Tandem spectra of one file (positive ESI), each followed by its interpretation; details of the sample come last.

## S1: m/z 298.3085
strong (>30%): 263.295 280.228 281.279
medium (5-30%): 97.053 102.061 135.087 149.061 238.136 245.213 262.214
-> Tentative composition C19H40NO+. Eluted at 32.9 min.

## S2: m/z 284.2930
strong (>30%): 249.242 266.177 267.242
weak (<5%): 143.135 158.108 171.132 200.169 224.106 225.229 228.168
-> Tentative composition C18H38NO+. Some main peaks are unassigned, so the spectrum may be mixed. Eluted at 32.9 min.

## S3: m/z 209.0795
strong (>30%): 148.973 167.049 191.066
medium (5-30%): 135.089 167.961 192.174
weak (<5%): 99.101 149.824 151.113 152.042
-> Likely formula C11H12O4 ([M+H]+, ion C11H13O4+). Some main peaks are unassigned, so the spectrum may be mixed. Eluted at 33.0 min.

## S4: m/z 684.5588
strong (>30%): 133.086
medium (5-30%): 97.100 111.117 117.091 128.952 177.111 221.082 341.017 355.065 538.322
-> Tentatively CCCCCCCCCCCCCCCCCCOCCOCCOCCOCCOCCOCCOCCOCCOCCO or a related isomer (C36H74O10, [M+NH4]+). Likely class: Organooxygen compounds. Eluted at 33.1 min.
Annotated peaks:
- 111.117: C8H15+
- 117.091: C6H13O2+
Structure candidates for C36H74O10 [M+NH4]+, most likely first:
- CCCCCCCCCCCCCCCCCCOCCOCCOCCOCCOCCOCCOCCOCCOCCO 0.60
- other 0.40

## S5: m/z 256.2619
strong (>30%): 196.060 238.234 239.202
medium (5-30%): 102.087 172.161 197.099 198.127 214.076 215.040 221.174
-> Tentative composition C16H34NO+. This scan alone may not settle the call. Some main peaks are unassigned, so the spectrum may be mixed. Eluted at 33.2 min.

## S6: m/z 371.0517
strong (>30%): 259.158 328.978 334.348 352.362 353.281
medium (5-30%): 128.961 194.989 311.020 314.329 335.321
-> Reads as metal adduct ion. This scan alone may not settle the call. Eluted at 33.2 min.

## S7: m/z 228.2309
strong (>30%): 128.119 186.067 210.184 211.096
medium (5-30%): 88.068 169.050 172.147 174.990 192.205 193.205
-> Tentative composition C14H30NO+. Some main peaks are unassigned, so the spectrum may be mixed. Eluted at 33.3 min.

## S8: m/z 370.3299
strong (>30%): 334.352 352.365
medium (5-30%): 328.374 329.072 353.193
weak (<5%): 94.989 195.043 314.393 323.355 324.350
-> The ion is C22H44NO3+. This scan alone may not settle the call. Some main peaks are unassigned, so the spectrum may be mixed. Eluted at 33.4 min.

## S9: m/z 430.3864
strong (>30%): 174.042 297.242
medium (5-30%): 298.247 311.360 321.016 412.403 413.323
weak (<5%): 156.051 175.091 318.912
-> The ion is C25H52NO4+. This scan alone may not settle the call. Some main peaks are unassigned, so the spectrum may be mixed. Eluted at 33.4 min.

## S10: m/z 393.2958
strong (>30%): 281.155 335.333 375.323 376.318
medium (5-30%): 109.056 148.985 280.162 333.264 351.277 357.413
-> The ion is C22H42NaO4+. This ion alone may not settle the call. Eluted at 33.5 min.

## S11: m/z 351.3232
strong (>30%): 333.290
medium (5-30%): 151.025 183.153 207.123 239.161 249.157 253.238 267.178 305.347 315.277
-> The ion is C23H43O2+. This scan alone may not settle the call. Some main peaks are unassigned, so the spectrum may be mixed. Eluted at 33.6 min.

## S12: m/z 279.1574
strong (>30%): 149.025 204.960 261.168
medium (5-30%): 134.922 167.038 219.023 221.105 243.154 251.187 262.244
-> The ion is C16H23O4+. This scan alone may not settle the call. Some main peaks are unassigned, so the spectrum may be mixed. Eluted at 33.7 min.

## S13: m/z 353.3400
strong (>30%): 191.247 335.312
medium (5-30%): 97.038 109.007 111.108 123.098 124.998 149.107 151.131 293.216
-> The ion is C23H45O2+. This scan alone may not settle the call. Some main peaks are unassigned, so the spectrum may be mixed. Eluted at 33.7 min.

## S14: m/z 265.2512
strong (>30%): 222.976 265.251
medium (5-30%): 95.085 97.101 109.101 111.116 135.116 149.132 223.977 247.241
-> The ion is C18H33O+. Likely class: Fatty Acyls. Eluted at 33.7 min.
Annotated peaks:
- 95.085: C7H11+ loss of C11H22O
- 97.101: C7H13+ loss of C11H20O
- 109.101: C8H13+ loss of C10H20O
- 111.116: C8H15+ loss of C10H18O
- 135.116: C10H15+ loss of C8H18O
- 149.132: C11H17+ loss of C7H16O
- 247.241: C18H31+ loss of H2O
- 265.251: precursor

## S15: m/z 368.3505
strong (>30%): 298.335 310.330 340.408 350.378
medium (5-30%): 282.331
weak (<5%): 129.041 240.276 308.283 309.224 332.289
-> The ion is C23H46NO2+. This scan alone may not settle the call. Some main peaks are unassigned, so the spectrum may be mixed. Eluted at 33.7 min.

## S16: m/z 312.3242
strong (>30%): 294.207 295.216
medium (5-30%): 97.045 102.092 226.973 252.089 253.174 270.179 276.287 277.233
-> Tentative composition C20H42NO+. This scan alone may not settle the call. Eluted at 33.9 min.

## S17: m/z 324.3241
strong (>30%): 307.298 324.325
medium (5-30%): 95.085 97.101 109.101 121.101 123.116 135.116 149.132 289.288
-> Tentative composition C21H42NO+. Eluted at 33.9 min.
Annotated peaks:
- 95.085: C7H11+
- 97.101: C7H13+
- 109.101: C8H13+
- 121.101: C9H13+
- 123.116: C9H15+
- 135.116: C10H15+ loss of C11H27NO
- 149.132: C11H17+ loss of C10H25NO
- 289.288: C21H37+ loss of H2O + NH3
- 307.298: C21H39O+ loss of NH3
- 324.325: precursor

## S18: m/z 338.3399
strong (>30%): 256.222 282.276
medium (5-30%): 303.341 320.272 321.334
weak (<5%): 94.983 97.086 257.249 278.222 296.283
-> The ion is C22H44NO+. This scan alone may not settle the call. Eluted at 34.0 min.

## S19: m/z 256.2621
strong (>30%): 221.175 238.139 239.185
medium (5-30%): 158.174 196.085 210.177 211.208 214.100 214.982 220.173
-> Tentative composition C16H34NO+. This scan alone may not settle the call. Some main peaks are unassigned, so the spectrum may be mixed. Eluted at 34.2 min.

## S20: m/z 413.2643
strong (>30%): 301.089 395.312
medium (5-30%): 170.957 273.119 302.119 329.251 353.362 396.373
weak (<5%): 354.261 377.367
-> Tentative composition C24H38NaO4+. This scan alone may not settle the call. Eluted at 34.2 min.

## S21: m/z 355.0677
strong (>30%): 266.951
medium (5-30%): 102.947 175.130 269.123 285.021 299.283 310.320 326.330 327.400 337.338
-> Reads as siloxane background ion. This scan alone may not settle the call. Eluted at 34.3 min.

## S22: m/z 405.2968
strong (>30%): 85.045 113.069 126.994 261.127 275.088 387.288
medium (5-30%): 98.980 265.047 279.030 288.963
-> Tentative composition C25H41O4+. Some main peaks are unassigned, so the spectrum may be mixed. Eluted at 34.3 min.

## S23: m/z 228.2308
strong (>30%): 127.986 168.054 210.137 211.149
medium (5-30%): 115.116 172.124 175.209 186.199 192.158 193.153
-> Tentative composition C14H30NO+. Some main peaks are unassigned, so the spectrum may be mixed. Eluted at 34.4 min.

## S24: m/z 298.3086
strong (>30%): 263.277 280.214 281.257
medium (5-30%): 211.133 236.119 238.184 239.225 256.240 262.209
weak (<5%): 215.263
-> Tentative composition C19H40NO+. Eluted at 34.4 min.

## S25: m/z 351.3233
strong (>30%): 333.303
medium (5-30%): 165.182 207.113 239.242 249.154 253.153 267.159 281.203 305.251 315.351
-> The ion is C23H43O2+. This scan alone may not settle the call. Some main peaks are unassigned, so the spectrum may be mixed. Eluted at 34.6 min.

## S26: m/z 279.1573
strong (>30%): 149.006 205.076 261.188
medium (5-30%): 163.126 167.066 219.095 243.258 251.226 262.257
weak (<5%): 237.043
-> The ion is C16H23O4+. This scan alone may not settle the call. Some main peaks are unassigned, so the spectrum may be mixed. Eluted at 34.7 min.

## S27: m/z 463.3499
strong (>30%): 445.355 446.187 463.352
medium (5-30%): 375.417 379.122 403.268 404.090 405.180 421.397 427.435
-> Tentative composition C27H47N2O4+. This scan alone may not settle the call. Some main peaks are unassigned, so the spectrum may be mixed. Eluted at 34.8 min.

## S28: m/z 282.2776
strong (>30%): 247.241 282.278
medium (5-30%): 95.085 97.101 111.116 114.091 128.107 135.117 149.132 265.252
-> Tentatively the lipid FA 18:1 amide (C18H35NO, [M+H]+). Eluted at 34.8 min.
Annotated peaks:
- 95.085: C7H11+ loss of C11H25NO
- 97.101: C7H13+ loss of C11H23NO
- 111.116: C8H15+ loss of C10H21NO
- 114.091: C6H12NO+ loss of C12H24
- 128.107: C7H14NO+ loss of C11H22
- 135.117: C10H15+ loss of C8H21NO
- 149.132: C11H17+ loss of C7H19NO
- 247.241: C18H31+ loss of H2O + NH3
- 265.252: C18H33O+ loss of NH3
- 282.278: precursor

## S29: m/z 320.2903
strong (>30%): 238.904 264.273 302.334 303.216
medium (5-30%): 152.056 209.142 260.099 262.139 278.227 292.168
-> Tentative composition C19H39NNaO+. This ion alone may not settle the call. Some main peaks are unassigned, so the spectrum may be mixed. Eluted at 35.0 min.

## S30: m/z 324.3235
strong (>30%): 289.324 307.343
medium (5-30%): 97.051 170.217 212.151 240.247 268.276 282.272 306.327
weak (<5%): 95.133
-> The ion is C21H42NO+. This scan alone may not settle the call. Some main peaks are unassigned, so the spectrum may be mixed. Eluted at 35.0 min.

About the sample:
Organism or sample type: Homo sapiens
Instrument: LTQ Orbitrap Velos
Run details: time: 18 hours; method: lipidomics, positive mode; treatment: mock infection; material: Calu-3 2B4 cells
Title: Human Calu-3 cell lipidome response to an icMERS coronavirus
